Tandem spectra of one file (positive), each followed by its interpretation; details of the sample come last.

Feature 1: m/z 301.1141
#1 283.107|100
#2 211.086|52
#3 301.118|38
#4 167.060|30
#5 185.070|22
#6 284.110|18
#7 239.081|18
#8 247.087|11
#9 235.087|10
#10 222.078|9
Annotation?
Likely calcium adduct ion: CaC7H23N3O7+. Retention time: 245 s.

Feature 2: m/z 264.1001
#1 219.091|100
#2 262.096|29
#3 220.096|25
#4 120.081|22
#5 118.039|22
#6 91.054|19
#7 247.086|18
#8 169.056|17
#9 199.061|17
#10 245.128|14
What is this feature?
Low-mass fragments fit 120.081 C8H10N+, 91.054 C7H7+. Commonly read as 120.081 (phenylalanine immonium), 91.054 (benzyl or tropylium), though other structures fit. Retention time: 245 s.

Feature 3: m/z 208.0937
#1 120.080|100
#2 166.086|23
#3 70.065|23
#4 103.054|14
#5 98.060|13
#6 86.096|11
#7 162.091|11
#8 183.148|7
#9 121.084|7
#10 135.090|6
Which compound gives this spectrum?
Low-mass fragments fit 86.096 C5H12N+, 70.065 C4H8N+. Commonly read as 70.065 (proline immonium), though other structures fit. Retention time: 246 s.

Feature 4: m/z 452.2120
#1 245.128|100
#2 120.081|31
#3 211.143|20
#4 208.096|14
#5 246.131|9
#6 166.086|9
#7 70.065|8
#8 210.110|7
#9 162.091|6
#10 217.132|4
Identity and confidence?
Low-mass fragments fit 120.081 C8H10N+, 70.065 C4H8N+. Commonly read as 120.081 (phenylalanine immonium), though other structures fit. Retention time: 246 s.

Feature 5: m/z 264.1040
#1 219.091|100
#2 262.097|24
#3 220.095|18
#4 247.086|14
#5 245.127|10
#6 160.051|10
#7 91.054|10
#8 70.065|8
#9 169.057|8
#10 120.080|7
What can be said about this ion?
Low-mass fragments fit 91.054 C7H7+, 70.065 C4H8N+. Retention time: 248 s.

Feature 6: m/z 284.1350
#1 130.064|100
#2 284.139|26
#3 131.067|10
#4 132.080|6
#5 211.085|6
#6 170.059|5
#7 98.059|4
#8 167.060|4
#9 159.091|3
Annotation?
No confident match or formula. Retention time: 248 s.

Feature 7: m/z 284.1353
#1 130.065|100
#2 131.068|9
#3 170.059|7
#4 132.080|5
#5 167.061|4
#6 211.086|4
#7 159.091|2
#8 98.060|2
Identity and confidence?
Unassigned. Retention time: 249 s.

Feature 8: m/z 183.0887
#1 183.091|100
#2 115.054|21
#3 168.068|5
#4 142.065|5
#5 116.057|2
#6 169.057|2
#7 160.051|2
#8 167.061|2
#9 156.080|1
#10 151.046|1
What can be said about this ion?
C12H11N2+; most likely C12H10N2 as [M+H]+. No structure assigned. Retention time: 250 s.
Structure candidates for C12H10N2 [M+H]+, most likely first: Harman, Cc1nccc2c1[nH]c1ccccc12, p=11% | none of these, p=89%
Peak formulas, by exact mass: m/z 115.054 C9H7+ loss of C3H4N2 | m/z 142.065 C10H8N+ loss of C2H3N | m/z 156.080 C11H10N+ loss of HCN | m/z 167.061 C11H7N2+ loss of CH4 | m/z 183.091 precursor

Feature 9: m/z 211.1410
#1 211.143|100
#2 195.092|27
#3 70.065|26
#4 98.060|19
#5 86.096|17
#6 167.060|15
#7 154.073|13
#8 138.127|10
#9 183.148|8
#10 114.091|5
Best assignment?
Low-mass fragments fit 86.096 C5H12N+, 70.065 C4H8N+. Commonly read as 86.096 (leucine or isoleucine immonium), 70.065 (proline immonium), though other structures fit. Retention time: 252 s.

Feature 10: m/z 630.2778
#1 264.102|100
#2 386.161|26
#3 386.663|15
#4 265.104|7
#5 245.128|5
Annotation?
Ion formula probably C25H45N5NaO10S+. Another ion of the same compound would help confirm this. Retention time: 253 s.

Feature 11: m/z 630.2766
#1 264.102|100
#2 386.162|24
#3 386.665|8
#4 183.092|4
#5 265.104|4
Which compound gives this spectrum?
Ion formula probably C25H45N5NaO10S+. Another ion of the same compound would help confirm this. Retention time: 254 s.

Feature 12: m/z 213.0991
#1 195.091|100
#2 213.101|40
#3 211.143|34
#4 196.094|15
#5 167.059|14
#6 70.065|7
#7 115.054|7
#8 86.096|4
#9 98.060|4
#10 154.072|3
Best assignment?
Low-mass fragments fit 115.054 C9H7+, 70.065 C4H8N+. Retention time: 261 s.

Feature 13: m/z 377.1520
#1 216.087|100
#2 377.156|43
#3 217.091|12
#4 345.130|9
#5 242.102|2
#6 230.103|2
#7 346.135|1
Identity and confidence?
C16H21N6O5+; most likely C16H20N6O5 as [M+H]+. No structure assigned. Retention time: 261 s.
Structure candidates for C16H20N6O5 [M+H]+, most likely first: COC(=O)NC(CCc1c(C)nc2n(C)c3nc[nH]c3c(=O)n12)C(=O)OC, p=48% | none of these, p=52%
Peak formulas, by exact mass: m/z 345.130 C15H17N6O4+ loss of CH4O | m/z 377.156 precursor

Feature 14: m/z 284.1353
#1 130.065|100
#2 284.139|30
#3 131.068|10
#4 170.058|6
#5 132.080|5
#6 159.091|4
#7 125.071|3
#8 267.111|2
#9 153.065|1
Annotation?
Ranked ion formulas (unconfirmed): C14H19N3NaO2+ (100% of fragment height). Retention time: 263 s.

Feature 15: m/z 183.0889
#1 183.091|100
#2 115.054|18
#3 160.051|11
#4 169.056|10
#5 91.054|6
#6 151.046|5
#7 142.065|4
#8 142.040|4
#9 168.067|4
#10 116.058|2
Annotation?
Low-mass fragments fit 91.054 C7H7+. Commonly read as 91.054 (benzyl or tropylium), though other structures fit. Retention time: 264 s.

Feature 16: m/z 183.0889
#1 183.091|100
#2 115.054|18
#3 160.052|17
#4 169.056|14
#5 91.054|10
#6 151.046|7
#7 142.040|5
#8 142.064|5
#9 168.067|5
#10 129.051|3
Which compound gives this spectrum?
Low-mass fragments fit 115.054 C9H7+, 91.054 C7H7+. Commonly read as 91.054 (benzyl or tropylium), though other structures fit. Retention time: 266 s.

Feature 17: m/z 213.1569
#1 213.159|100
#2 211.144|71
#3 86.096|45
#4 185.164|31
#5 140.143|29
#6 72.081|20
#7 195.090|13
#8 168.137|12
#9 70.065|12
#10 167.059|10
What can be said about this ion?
Ion formula C11H21N2O2+; adduct and structure open. Class: Carboxylic acids and derivatives. Retention time: 269 s.
Peak formulas, by exact mass: m/z 70.065 C4H8N+ | m/z 72.081 C4H10N+ | m/z 86.096 C5H12N+ | m/z 140.143 C9H18N+ loss of C2H3NO2 | m/z 168.137 C10H18NO+ loss of CH3NO | m/z 185.164 C10H21N2O+ loss of CO | m/z 213.159 precursor

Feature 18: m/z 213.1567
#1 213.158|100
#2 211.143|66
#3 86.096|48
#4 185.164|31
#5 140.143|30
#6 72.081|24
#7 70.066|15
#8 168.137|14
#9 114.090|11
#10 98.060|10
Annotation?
Ion formula C11H21N2O2+; adduct and structure open. Class: Carboxylic acids and derivatives. Retention time: 271 s.
Peak formulas, by exact mass: m/z 70.066 C4H8N+ | m/z 72.081 C4H10N+ | m/z 86.096 C5H12N+ | m/z 98.060 C5H8NO+ | m/z 114.090 C6H12NO+ loss of C5H9NO | m/z 140.143 C9H18N+ loss of C2H3NO2 | m/z 168.137 C10H18NO+ loss of CH3NO | m/z 185.164 C10H21N2O+ loss of CO | m/z 213.158 precursor

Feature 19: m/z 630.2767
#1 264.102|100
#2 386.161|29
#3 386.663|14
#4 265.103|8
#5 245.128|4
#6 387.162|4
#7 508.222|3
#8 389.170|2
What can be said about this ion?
Ion formula probably C25H45N5NaO10S+. Another ion of the same compound would help confirm this. Retention time: 272 s.

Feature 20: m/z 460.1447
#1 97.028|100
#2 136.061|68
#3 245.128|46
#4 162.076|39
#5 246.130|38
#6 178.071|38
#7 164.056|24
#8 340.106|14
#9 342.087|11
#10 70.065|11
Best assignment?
Low-mass fragments fit 70.065 C4H8N+. Retention time: 280 s.

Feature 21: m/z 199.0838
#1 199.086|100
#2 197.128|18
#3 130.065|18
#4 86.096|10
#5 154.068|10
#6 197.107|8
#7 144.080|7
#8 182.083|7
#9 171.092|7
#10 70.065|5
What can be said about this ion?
Ion formula probably C12H11N2O+. Retention time: 292 s.

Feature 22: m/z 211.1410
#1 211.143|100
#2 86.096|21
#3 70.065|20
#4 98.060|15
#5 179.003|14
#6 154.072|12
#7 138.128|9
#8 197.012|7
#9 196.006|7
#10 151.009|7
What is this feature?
[M+H]+ of C11H18N2O2; a weak lead is Cyclo(proline-leucine), CC(C)CC1NC(=O)C2CCCN2C1=O or something close to it. Class: Carboxylic acids and derivatives. Retention time: 301 s.
Structure candidates for C11H18N2O2 [M+H]+, most likely first: Cyclo(proline-leucine), CC(C)CC1NC(=O)C2CCCN2C1=O, p=24% | none of these, p=76%
Peak formulas, by exact mass: m/z 70.065 C4H8N+ | m/z 86.096 C5H12N+ | m/z 98.060 C5H8NO+ | m/z 138.128 C9H16N+ loss of C2H3NO2 | m/z 211.143 precursor

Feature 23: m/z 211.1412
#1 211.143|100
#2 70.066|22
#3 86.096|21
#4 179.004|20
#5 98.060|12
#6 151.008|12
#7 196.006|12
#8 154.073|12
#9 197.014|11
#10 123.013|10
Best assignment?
[M+H]+ of C11H18N2O2; a weak lead is Cyclo(proline-leucine), CC(C)CC1NC(=O)C2CCCN2C1=O or something close to it. Class: Carboxylic acids and derivatives. Retention time: 302 s.
Structure candidates for C11H18N2O2 [M+H]+, most likely first: Cyclo(proline-leucine), CC(C)CC1NC(=O)C2CCCN2C1=O, p=24% | none of these, p=76%
Peak formulas, by exact mass: m/z 70.066 C4H8N+ | m/z 86.096 C5H12N+ | m/z 98.060 C5H8NO+ | m/z 211.143 precursor

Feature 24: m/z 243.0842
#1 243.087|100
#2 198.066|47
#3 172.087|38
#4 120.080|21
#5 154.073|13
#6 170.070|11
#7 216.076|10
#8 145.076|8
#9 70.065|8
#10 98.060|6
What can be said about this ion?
Low-mass fragments fit 70.065 C4H8N+. Commonly read as 70.065 (proline immonium), though other structures fit. Retention time: 303 s.

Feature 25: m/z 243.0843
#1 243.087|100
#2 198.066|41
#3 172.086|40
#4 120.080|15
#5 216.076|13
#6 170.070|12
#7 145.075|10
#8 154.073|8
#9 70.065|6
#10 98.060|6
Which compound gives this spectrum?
Low-mass fragments fit 70.065 C4H8N+. Retention time: 304 s.

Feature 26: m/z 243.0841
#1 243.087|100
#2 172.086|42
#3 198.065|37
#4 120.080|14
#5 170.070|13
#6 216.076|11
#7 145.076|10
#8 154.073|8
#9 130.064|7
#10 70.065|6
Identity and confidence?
Low-mass fragments fit 70.065 C4H8N+. Retention time: 305 s.

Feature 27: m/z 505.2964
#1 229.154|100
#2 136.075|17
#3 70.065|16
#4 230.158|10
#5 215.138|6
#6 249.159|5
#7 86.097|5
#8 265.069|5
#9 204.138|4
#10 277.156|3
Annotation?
[M+H]+ of C26H40N4O6; a weak lead is CCC(C)C(NC(=O)C1CCCN1C(=O)C(NC(=O)C(N)Cc1ccc(O)cc1)C(C)CC)C(=O)O or something close to it. Retention time: 314 s.
Peak formulas, by exact mass: m/z 70.065 C4H8N+ | m/z 86.097 C5H12N+ | m/z 136.075 C8H10NO+ | m/z 204.138 C13H18NO+ | m/z 215.138 C10H19N2O3+ | m/z 229.154 C11H21N2O3+ | m/z 249.159 C14H21N2O2+

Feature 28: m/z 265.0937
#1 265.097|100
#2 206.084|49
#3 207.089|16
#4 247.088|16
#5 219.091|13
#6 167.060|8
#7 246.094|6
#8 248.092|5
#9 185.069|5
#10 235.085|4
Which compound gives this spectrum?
Likely calcium adduct ion: CaC13H21OS+. Retention time: 315 s.

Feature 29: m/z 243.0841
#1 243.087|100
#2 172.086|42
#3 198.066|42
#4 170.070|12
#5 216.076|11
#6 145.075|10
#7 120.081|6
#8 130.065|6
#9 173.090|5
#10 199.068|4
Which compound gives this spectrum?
Low-mass fragments fit 120.081 C8H10N+. Commonly read as 120.081 (phenylalanine immonium), though other structures fit. Retention time: 317 s.

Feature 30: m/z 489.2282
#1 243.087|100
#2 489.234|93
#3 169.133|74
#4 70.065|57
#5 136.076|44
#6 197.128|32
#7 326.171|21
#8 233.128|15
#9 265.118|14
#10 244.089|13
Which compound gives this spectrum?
Low-mass fragments fit 70.065 C4H8N+. Commonly read as 70.065 (proline immonium), though other structures fit. Retention time: 318 s.

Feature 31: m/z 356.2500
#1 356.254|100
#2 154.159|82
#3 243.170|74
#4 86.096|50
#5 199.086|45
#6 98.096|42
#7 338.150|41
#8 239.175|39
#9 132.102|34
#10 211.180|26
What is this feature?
C18H34N3O4+; most likely C18H33N3O4 as [M+H]+. No structure assigned. Class: Carboxylic acids and derivatives. Retention time: 319 s.
Peak formulas, by exact mass: m/z 86.096 C5H12N+ | m/z 98.096 C6H12N+ | m/z 132.102 C6H14NO2+ | m/z 154.159 C10H20N+ | m/z 211.180 C12H23N2O+ | m/z 239.175 C13H23N2O2+ | m/z 243.170 C12H23N2O3+ | m/z 356.254 precursor

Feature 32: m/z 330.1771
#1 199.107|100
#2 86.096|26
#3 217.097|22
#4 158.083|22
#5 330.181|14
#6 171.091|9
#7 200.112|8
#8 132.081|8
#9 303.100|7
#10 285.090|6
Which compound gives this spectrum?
Ion formula probably C18H24N3O3+. Retention time: 324 s.
Peak formulas, by exact mass: m/z 86.096 C5H12N+ | m/z 132.081 C9H10N+ | m/z 171.091 C11H11N2+ | m/z 199.107 C9H15N2O3+ | m/z 217.097 C12H13N2O2+ | m/z 330.181 precursor

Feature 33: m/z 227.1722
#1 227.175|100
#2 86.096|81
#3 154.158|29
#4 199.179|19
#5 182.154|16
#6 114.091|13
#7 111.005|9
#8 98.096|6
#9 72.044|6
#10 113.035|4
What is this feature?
Ion formula C12H23N2O2+; adduct and structure open. Class: Carboxylic acids and derivatives. Retention time: 331 s.
Structure candidates, most likely first: Leucylleucine, CC(C)CC(N)C(=O)NC(CC(C)C)C(=O)O as [M+H-H2O]+, p=26% | Cyclo(L-leucyl-leucyl), CC(C)CC1NC(=O)C(CC(C)C)NC1=O as [M+H]+, p=6% | Cyclo-(Leu-Ile), CCC(C)C1N=C(O)C(CC(C)C)N=C1O as [M+H]+, p=6% | none of these, p=62%
Peak formulas, by exact mass: m/z 72.044 C3H6NO+ | m/z 86.096 C5H12N+ | m/z 98.096 C6H12N+ | m/z 113.035 C4H5N2O2+ | m/z 114.091 C6H12NO+ | m/z 154.158 C10H20N+ loss of C2H3NO2 | m/z 182.154 C11H20NO+ loss of CH3NO | m/z 199.179 C11H23N2O+ loss of CO | m/z 227.175 precursor

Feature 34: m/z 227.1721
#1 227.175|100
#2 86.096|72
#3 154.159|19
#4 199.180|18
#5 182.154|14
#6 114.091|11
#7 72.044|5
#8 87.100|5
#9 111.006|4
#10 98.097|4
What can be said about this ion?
Low-mass fragments fit 154.159 C10H20N+, 86.096 C5H12N+. Commonly read as 86.096 (leucine or isoleucine immonium), though other structures fit. Retention time: 332 s.

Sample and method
MS platform: impact
Preparation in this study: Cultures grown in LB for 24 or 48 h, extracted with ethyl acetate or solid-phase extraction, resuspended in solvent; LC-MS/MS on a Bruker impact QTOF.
Sample: treatment: untreated control; run type: medium control; medium: LB; time: 48 h; extract: ethyl acetate
Project: Burkholderia trimethoprim LB
Tags: Burkholderia, Trimethoprim
